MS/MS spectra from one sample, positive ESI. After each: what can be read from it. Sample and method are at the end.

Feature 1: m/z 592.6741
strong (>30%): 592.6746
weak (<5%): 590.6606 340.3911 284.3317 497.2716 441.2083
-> C41H86N+; most likely C41H85N as [M+H]+. No structure assigned. Retention time: 8.2 min.

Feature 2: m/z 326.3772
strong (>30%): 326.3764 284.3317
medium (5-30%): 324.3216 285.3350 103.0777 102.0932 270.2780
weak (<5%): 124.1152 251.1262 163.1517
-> Mass differences fit C3H6 to 284.3317. No confident formula. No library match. Retention time: 8.3 min.

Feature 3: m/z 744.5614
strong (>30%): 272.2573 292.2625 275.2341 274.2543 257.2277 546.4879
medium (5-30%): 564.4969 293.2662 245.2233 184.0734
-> Tentative composition C41H78NO10+. This scan alone may not settle the call. Retention time: 7.9 min.

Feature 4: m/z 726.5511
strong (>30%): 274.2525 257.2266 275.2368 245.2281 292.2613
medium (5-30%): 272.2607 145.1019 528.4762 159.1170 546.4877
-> C41H76NO9+; most likely C41H75NO9 as [M+H]+. No structure assigned. Retention time: 8.0 min.
Peaks: 145.1019 C11H13+; 159.1170 C12H15+; 245.2281 C18H29+; 257.2266 C19H29+; 274.2525 C19H32N+; 275.2368 C19H31O+; 546.4877 C35H64NO3+

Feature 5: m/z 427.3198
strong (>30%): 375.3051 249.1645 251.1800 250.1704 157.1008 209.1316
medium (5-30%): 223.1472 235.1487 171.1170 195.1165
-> Ion formula C28H43O3+; adduct and structure open. This scan alone may not settle the call. Retention time: 8.0 min.

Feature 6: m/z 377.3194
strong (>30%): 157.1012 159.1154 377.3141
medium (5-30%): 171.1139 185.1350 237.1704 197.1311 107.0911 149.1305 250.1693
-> Ion formula C28H41+; adduct and structure open. This scan alone may not settle the call. Retention time: 8.1 min.

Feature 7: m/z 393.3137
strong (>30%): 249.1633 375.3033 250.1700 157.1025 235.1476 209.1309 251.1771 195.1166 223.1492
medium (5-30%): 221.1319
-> Tentative composition C28H41O+. Retention time: 8.0 min.
Peaks: 195.1166 C15H15+; 221.1319 C17H17+; 223.1492 C17H19+; 235.1476 C18H19+; 249.1633 C19H21+; 375.3033 C28H39+ (H2O lost)

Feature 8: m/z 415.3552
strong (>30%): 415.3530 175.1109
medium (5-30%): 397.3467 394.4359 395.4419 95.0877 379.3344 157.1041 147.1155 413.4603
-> Mass differences fit H2O to 397.3467, 2 H2O to 379.3344. No confident formula. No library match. Retention time: 8.4 min.

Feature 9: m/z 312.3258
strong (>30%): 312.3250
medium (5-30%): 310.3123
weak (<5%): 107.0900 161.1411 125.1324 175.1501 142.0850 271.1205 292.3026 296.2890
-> Tentative composition C20H42NO+. Retention time: 8.3 min.

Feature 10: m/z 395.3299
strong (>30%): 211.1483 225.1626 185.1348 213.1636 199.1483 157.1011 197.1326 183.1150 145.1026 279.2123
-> Ion formula C28H43O+; adduct and structure open. Retention time: 7.9 min.

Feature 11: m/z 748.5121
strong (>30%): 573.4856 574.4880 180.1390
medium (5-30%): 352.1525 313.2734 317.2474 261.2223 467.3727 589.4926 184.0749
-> Tentative composition C39H75NO10P+. Retention time: 8.2 min.
Peaks: 180.1390 C11H18NO+; 261.2223 C18H29O+; 313.2734 C19H37O3+; 317.2474 C21H33O2+; 352.1525 C14H27NO7P+; 467.3727 C28H51O5+; 573.4856 C37H65O4+

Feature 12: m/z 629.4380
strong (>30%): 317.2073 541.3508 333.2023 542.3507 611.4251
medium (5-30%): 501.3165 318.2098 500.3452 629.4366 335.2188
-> No confident formula. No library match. Retention time: 8.1 min.

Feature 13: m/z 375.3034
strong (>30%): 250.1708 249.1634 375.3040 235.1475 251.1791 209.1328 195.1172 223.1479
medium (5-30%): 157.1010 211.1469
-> Ion formula C28H39+; adduct and structure open. This scan alone may not settle the call. Retention time: 8.0 min.
Peaks: 157.1010 C12H13+; 195.1172 C15H15+; 209.1328 C16H17+; 223.1479 C17H19+; 235.1475 C18H19+; 249.1634 C19H21+; 250.1708 C19H22+•; 251.1791 C19H23+; 375.3040 C28H39+ precursor

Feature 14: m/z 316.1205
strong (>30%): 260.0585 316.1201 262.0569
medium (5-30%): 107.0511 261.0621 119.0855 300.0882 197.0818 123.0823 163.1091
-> Tentative composition C17H19ClN3O+. This scan alone may not settle the call. Retention time: 8.2 min.

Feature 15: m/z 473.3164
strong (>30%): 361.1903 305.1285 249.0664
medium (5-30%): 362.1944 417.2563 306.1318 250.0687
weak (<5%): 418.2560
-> Mass differences fit C4H8 to 417.2563. Formula candidates: C31H41N2O2+ (score 0.13, explains 50%). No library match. Retention time: 8.5 min.

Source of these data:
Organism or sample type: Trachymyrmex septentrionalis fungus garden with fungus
MS platform: maXis
Study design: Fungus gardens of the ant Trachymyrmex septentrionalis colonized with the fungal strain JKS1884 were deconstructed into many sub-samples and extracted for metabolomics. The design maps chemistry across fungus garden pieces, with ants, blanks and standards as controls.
Strain: JKS1884
Extract: dichloromethane-methanol 2:1
Method: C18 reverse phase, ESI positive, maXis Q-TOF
Material: fungus garden
Title: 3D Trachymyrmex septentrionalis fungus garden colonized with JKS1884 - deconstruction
